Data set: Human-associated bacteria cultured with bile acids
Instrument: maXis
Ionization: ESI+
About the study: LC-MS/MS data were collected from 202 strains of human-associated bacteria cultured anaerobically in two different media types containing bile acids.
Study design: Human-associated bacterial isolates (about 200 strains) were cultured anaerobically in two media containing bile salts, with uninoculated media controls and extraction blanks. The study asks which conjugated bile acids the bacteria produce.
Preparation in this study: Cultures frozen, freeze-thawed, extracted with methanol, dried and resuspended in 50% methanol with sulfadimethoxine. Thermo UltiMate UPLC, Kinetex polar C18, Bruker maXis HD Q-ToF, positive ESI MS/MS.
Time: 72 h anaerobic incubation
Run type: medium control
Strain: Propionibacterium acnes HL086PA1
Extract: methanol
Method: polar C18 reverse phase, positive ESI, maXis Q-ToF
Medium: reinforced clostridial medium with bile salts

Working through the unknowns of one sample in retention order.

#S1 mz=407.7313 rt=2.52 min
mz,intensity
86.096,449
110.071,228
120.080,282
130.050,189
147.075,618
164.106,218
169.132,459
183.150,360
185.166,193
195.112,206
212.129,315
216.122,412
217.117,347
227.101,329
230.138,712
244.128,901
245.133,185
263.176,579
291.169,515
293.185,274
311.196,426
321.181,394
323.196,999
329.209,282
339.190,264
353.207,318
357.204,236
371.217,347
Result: Fragments with one fitting formula: 130.050 C5H8NO3+, 120.080 C8H10N+, 86.096 C5H12N+. Often a marker: 120.080 (phenylalanine immonium), 86.096 (leucine or isoleucine immonium); isomers are possible.

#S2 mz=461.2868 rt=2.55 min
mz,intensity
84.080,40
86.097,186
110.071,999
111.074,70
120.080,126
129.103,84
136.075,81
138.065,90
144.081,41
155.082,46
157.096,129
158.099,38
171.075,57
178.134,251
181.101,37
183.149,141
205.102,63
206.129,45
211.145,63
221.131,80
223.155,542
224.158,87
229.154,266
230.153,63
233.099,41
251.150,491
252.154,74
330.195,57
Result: Fragments with one fitting formula: 129.103 C6H13N2O+, 120.080 C8H10N+, 86.097 C5H12N+. Often a marker: 86.097 (leucine or isoleucine immonium); isomers are possible.

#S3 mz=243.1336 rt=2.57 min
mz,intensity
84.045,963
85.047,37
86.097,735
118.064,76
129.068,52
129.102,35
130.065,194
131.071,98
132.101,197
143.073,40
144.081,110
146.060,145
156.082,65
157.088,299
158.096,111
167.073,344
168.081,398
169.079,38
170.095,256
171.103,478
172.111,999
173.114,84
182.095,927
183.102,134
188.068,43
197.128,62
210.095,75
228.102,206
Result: Composition C11H19N2O4+; not identified further. This scan alone may not settle the call.

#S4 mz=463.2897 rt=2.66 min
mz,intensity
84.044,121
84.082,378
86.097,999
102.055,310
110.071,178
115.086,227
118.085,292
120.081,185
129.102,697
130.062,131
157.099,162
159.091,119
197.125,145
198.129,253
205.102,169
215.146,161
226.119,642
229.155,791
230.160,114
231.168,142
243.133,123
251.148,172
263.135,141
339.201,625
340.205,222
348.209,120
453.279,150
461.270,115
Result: Tentative composition C22H40N4NaO5+. This ion alone may not settle the call. (p = 0.63).
Assigned peaks: 251.148 C10H20N4NaO2+; 205.102 C16H13+; 198.129 C14H16N+; 159.091 C10H11N2+; 129.102 C6H13N2O+; 120.081 C8H10N+; 118.085 C5H12NO2+; 115.086 C5H11N2O+; 110.071 C5H8N3+; 102.055 C4H8NO2+; 86.097 C5H12N+; 84.044 C4H6NO+

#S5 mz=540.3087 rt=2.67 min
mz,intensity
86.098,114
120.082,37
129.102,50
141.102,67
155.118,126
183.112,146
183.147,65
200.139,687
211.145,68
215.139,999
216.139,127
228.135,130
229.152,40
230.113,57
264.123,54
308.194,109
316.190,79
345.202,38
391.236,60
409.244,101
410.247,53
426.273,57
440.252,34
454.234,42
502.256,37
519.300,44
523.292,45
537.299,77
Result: Fragments with one fitting formula: 155.118 C8H15N2O+, 141.102 C7H13N2O+.

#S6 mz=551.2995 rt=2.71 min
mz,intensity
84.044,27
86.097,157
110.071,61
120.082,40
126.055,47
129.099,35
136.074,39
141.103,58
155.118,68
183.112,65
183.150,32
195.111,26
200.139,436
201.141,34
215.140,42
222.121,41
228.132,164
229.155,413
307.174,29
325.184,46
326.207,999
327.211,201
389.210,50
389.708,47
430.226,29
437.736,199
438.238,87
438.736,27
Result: Fragments with one fitting formula: 141.103 C7H13N2O+, 86.097 C5H12N+. Often a marker: 86.097 (leucine or isoleucine immonium); isomers are possible.

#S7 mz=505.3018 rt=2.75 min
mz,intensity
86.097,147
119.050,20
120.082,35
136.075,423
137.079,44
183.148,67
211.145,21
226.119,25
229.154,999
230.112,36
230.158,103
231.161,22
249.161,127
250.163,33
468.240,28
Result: Tentatively CCC(C)C(NC(=O)C1CCCN1C(=O)C(NC(=O)C(N)Cc1ccc(O)cc1)C(C)CC)C(=O)O or a related isomer (C26H40N4O6, [M+H]+). (p = 0.53).
Candidates for C26H40N4O6 [M+H]+, with the chance of each: CCC(C)C(NC(=O)C1CCCN1C(=O)C(NC(=O)C(N)Cc1ccc(O)cc1)C(C)CC)C(=O)O 0.38; CCC(C)C(NC(=O)C1CCCN1C(=O)C(CC(C)C)NC(=O)C(N)Cc1ccc(O)cc1)C(=O)O (in silico) 0.03; CCC(C)C(NC(=O)C(N)Cc1ccc(O)cc1)C(=O)N1CCCC1C(=O)NC(CC(C)C)C(=O)O (in silico) 0.03; none of these 0.56
Assigned peaks: 249.161 C14H21N2O2+; 229.154 C11H21N2O3+; 136.075 C8H10NO+; 86.097 C5H12N+

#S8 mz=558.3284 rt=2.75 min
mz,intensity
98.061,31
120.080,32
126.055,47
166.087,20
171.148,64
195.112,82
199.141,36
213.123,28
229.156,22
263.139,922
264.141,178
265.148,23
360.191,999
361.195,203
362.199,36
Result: Likely CC(C)C(N)C(=O)NC(C(=O)N1CCCC1C(=O)N1CCCC1C(=O)NC(Cc1ccccc1)C(=O)O)C(C)C or a close isomer (C29H43N5O6, [M+H]+). Likely class: Polypeptides. (p = 0.78).
Candidates for C29H43N5O6 [M+H]+, with the chance of each: CC(C)C(N)C(=O)NC(C(=O)N1CCCC1C(=O)N1CCCC1C(=O)NC(Cc1ccccc1)C(=O)O)C(C)C 0.78; none of these 0.22
Assigned peaks: 360.191 C19H26N3O4+; 263.139 C14H19N2O3+; 195.112 C10H15N2O2+; 126.055 C6H8NO2+

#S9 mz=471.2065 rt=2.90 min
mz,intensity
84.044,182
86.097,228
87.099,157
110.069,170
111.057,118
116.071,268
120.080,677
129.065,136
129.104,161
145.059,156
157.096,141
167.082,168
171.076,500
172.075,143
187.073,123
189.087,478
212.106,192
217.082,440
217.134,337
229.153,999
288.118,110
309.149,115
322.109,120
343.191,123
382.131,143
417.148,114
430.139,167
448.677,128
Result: Fragments with one fitting formula: 171.076 C7H11N2O3+, 129.065 C5H9N2O2+, 120.080 C8H10N+, 116.071 C5H10NO2+, 86.097 C5H12N+, 84.044 C4H6NO+. Often a marker: 120.080 (phenylalanine immonium), 86.097 (leucine or isoleucine immonium), 84.044 (glutamate or glutamine fragment); isomers are possible.

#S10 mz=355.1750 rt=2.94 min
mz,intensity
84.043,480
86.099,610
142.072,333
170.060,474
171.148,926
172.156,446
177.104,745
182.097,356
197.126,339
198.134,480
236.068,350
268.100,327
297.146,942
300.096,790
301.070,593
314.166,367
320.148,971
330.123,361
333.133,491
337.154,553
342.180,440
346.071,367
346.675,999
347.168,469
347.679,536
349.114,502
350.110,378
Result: Tentative composition C19H23N4O3+. This scan alone may not settle the call. Much of the strong signal is not assigned to this ion.

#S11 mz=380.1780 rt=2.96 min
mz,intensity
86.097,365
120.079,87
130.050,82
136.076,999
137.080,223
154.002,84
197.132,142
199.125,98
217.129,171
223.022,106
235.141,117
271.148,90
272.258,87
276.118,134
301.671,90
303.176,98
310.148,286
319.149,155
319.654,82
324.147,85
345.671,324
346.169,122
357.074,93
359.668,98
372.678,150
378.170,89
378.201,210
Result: Tentative composition C19H24F2N3O3+. (p = 0.53).
Assigned peaks: 346.169 C19H23FN2O3+•; 271.148 C18H20FO+; 130.050 C5H8NO3+; 86.097 C5H12N+

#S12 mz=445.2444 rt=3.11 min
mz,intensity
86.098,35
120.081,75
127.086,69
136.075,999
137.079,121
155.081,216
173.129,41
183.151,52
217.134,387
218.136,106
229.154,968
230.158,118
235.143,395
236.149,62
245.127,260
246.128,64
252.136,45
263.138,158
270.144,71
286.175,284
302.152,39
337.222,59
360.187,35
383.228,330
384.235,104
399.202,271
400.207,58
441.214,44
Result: Candidate ion formulas, none certain: C23H33N4O5+, score 0.14. Losses from the precursor: C2H6O to 399.202. Fragments with one fitting formula: 120.081 C8H10N+.

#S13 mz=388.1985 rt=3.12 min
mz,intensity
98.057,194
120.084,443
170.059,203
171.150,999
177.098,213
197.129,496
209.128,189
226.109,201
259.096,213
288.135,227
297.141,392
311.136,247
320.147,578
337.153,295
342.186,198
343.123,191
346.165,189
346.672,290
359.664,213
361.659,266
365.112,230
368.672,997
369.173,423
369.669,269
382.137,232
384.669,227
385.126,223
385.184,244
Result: Tentative composition C19H26N5O4+. Much of the strong signal is not assigned to this ion.

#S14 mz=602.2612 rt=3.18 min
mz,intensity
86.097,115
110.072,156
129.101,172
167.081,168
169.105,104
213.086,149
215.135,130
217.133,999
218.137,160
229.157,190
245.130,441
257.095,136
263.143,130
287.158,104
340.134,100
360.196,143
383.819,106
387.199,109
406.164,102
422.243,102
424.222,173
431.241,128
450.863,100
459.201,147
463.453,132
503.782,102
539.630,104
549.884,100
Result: Tentative composition C29H40N5O7S+. This scan alone may not settle the call. (p = 0.72).
Candidates for C29H39N5O7S [M+H]+, with the chance of each: CSCCC(NC(=O)C1CCC(=O)N1)C(=O)N1CCCC1C(=O)NC(Cc1ccccc1)C(=O)N1CCCC1C(=O)O (in silico) 0.14; none of these 0.86
Assigned peaks: 459.201 C26H27N4O4+; 387.199 C23H31O3S+; 340.134 C15H22N3O4S+; 287.158 C17H23N2S+; 229.157 C14H19N3+•; 217.133 C13H17N2O+; 169.105 C10H17S+; 167.081 C8H11N2O2+; 110.072 C5H8N3+; 86.097 C5H12N+

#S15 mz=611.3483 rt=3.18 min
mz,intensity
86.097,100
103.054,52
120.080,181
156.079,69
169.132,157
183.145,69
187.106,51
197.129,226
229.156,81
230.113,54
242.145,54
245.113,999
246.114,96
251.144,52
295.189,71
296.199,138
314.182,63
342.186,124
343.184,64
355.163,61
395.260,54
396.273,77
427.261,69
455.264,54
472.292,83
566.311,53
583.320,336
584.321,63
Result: Fragments with one fitting formula: 120.080 C8H10N+, 103.054 C8H7+, 86.097 C5H12N+. Often a marker: 120.080 (phenylalanine immonium); isomers are possible.

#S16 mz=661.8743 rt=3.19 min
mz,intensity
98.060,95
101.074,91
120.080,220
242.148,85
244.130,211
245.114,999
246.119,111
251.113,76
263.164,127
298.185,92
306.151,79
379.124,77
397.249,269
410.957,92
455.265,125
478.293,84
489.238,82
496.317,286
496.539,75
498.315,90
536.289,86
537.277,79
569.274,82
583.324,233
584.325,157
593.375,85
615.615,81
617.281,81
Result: Fragments with one fitting formula: 120.080 C8H10N+. Often a marker: 120.080 (phenylalanine immonium); isomers are possible.

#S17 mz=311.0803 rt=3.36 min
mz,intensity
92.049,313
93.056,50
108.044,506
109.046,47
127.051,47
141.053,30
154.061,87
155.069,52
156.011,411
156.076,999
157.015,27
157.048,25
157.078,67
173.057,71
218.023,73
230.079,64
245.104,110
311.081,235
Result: Likely Sulfadimethoxine, COc1cc(NS(=O)(=O)c2ccc(N)cc2)nc(OC)n1 (C12H14N4O4S, [M+H]+). Likely class: Benzene and substituted derivatives. (p = 0.79).
Candidates for C12H14N4O4S [M+H]+, with the chance of each: Sulfadimethoxine, COc1cc(NS(=O)(=O)c2ccc(N)cc2)nc(OC)n1 0.79; sulphamoprine, COc1cc(OC)nc(NS(=O)(=O)c2ccc(N)cc2)n1 0.09; Sulfadoxine, COc1ncnc(NS(=O)(=O)c2ccc(N)cc2)c1OC 0.05; none of these 0.07
Assigned peaks: 311.081 precursor; 245.104 C12H13N4O2+ (H2O2S lost); 218.023 C6H8N3O4S+ (C6H7N lost); 156.076 C6H10N3O2+; 156.011 C6H6NO2S+; 154.061 C6H8N3O2+; 127.051 C5H7N2O2+; 108.044 C6H6NO+; 92.049 C6H6N+

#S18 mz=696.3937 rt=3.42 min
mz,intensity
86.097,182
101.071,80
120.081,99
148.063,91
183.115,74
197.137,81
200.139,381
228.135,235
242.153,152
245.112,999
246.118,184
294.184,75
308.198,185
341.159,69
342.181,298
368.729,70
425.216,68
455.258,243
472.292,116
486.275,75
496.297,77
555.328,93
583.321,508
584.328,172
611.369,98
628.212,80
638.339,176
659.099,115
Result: Fragments with one fitting formula: 120.081 C8H10N+, 101.071 C4H9N2O+, 86.097 C5H12N+. Often a marker: 86.097 (leucine or isoleucine immonium); isomers are possible.

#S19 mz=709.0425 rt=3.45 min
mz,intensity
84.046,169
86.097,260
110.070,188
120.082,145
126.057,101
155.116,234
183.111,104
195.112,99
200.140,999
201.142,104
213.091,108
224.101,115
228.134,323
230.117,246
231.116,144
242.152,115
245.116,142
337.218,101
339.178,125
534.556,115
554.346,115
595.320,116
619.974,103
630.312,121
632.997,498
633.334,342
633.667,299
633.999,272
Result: Fragments with one fitting formula: 86.097 C5H12N+. Often a marker: 86.097 (leucine or isoleucine immonium); isomers are possible.
